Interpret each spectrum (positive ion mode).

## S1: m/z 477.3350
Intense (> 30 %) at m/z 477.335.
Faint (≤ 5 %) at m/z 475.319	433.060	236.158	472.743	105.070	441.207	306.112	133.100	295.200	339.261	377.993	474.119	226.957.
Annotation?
Tentative composition C30H46NaO3+. This ion alone may not settle the call. tR 527 s.

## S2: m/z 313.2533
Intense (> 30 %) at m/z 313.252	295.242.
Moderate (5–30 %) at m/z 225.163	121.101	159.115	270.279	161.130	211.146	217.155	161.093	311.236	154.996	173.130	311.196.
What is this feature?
Tentative composition C22H33O+. tR 533 s.

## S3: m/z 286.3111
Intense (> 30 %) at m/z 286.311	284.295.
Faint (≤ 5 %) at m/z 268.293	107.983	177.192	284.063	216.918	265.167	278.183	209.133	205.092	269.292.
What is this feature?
Tentative composition C18H40NO+. This scan alone may not settle the call. tR 541 s.

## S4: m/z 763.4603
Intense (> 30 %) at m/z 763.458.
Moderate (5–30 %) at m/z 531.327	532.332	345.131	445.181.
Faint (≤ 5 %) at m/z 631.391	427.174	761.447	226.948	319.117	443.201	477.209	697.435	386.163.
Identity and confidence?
Tentative composition C40H68NaO12+. tR 580 s.
Peaks:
427.174 = C15H32NaO12+
443.201 = C23H32NaO7+
445.181 = C22H30NaO8+
477.209 = C23H34NaO9+
763.458 = C40H68NaO12+ precursor

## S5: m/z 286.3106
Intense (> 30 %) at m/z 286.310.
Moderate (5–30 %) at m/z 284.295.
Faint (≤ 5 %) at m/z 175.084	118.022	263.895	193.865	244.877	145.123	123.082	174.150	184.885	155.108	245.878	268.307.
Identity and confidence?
Ion formula C18H40NO+; adduct and structure open. This scan alone may not settle the call. tR 603 s.

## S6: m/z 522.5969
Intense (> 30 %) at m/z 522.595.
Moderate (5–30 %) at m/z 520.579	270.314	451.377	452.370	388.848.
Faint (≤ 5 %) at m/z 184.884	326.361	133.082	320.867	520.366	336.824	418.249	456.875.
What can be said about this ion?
Tentative composition C36H76N+. tR 611 s.

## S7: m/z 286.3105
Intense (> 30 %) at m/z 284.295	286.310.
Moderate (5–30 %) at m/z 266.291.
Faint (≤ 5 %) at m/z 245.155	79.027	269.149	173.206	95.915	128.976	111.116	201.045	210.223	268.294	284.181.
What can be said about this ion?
Tentative composition C18H40NO+. This scan alone may not settle the call. tR 612 s.

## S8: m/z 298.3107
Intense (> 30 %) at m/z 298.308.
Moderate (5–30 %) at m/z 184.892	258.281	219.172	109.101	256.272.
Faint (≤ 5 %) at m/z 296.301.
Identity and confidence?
Tentative composition C19H40NO+. This scan alone may not settle the call. tR 629 s.

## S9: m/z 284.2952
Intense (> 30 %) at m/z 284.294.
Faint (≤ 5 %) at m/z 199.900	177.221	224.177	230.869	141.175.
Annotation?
Tentative composition C18H38NO+. tR 634 s.

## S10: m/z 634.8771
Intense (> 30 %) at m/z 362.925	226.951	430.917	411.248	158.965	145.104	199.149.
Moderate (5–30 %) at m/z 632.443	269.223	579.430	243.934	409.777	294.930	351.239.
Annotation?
Reads as inorganic or metal-containing ion. This scan alone may not settle the call. tR 636 s.

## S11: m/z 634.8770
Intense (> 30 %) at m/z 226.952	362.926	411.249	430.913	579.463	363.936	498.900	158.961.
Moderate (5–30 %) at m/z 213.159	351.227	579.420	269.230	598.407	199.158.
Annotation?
Reads as inorganic or metal-containing ion. This scan alone may not settle the call. tR 638 s.

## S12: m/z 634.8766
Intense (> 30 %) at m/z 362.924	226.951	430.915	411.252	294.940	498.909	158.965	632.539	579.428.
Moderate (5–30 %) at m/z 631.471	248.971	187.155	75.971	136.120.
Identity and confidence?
Reads as inorganic or metal-containing ion. This scan alone may not settle the call. tR 641 s.

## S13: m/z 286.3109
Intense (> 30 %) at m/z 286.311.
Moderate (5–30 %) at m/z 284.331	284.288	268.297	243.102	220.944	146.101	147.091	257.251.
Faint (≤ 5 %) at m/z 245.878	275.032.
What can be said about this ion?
Ion formula C18H40NO+; adduct and structure open. This scan alone may not settle the call. tR 650 s.

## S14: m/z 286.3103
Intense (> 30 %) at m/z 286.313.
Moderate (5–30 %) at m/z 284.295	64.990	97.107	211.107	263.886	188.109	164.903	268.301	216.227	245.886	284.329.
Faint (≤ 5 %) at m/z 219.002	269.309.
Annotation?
Tentative composition C18H40NO+. This scan alone may not settle the call. tR 651 s.

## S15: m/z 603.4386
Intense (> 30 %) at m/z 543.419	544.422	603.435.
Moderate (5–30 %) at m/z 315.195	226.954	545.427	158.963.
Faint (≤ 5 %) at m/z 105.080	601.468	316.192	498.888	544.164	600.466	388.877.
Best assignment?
Tentative composition C35H64KO5+. This ion alone may not settle the call. tR 659 s.
Peaks:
543.419 = C33H60KO3+ (C2H4O2 lost)
603.435 = C35H64KO5+ precursor

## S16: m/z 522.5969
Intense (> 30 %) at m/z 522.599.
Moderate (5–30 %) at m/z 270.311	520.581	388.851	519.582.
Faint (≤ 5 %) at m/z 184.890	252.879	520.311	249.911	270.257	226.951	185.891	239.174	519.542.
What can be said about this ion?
Tentative composition C36H76N+. tR 673 s.

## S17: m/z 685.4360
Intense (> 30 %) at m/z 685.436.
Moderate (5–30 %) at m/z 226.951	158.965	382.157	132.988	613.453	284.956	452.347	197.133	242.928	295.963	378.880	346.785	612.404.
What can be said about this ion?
Tentative composition C42H63NaO4P+. This ion alone may not settle the call. tR 673 s.

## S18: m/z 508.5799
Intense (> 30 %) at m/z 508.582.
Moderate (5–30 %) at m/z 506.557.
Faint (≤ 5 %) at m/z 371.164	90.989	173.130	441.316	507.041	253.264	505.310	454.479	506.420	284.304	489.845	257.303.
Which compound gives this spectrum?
Tentative composition C35H74N+. This scan alone may not settle the call. tR 691 s.

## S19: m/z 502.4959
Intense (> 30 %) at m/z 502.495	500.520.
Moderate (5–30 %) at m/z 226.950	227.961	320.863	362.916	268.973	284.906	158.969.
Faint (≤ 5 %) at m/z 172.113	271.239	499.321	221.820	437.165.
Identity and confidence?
Tentative composition C32H65NNaO+. This ion alone may not settle the call. tR 710 s.

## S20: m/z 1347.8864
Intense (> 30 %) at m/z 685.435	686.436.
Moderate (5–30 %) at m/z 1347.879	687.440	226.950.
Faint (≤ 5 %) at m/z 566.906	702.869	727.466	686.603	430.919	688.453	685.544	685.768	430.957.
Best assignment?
Ion formula C84H126NaO8P2+; adduct and structure open. This ion alone may not settle the call. Much of the strong signal is not assigned to this ion. tR 718 s.

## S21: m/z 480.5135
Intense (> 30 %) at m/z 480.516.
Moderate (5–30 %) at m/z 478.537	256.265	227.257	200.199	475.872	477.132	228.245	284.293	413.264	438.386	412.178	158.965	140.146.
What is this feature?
Tentative composition C32H66NO+. This scan alone may not settle the call. tR 731 s.

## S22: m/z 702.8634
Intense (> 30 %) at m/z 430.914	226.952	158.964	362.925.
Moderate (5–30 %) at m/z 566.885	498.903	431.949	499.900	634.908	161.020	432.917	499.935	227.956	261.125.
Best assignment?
Probably not a sample metabolite as such: salt cluster ion, C10H6O16F6Na9+. tR 735 s.

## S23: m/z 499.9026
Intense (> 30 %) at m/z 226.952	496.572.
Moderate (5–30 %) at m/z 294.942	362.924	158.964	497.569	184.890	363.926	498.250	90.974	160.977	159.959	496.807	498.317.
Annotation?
Reads as inorganic or metal-containing ion. tR 738 s.

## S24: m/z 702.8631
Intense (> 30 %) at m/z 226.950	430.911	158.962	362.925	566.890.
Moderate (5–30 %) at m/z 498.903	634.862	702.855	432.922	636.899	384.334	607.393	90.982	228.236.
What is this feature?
Probably not a sample metabolite as such: salt cluster ion, C10H6O16F6Na9+. tR 743 s.

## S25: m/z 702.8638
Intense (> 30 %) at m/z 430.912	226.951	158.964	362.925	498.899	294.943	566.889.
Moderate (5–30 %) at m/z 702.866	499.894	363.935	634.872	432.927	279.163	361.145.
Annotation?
Probably not a sample metabolite as such: salt cluster ion, C10H6O16F6Na9+. tR 745 s.

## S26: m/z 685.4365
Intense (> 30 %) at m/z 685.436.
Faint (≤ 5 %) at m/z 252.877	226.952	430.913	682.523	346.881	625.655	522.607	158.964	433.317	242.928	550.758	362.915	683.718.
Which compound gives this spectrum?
Ion formula C42H63NaO4P+; adduct and structure open. This ion alone may not settle the call. tR 746 s.

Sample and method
Species: Cyanobacteria
Acquired on: maXis
Preparation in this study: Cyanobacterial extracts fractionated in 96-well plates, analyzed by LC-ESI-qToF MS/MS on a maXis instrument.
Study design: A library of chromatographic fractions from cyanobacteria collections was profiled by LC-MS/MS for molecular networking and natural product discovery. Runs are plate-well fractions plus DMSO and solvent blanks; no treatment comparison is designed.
Method: LC-ESI-qToF MS/MS, maXis
Dataset: Cyanobacteria
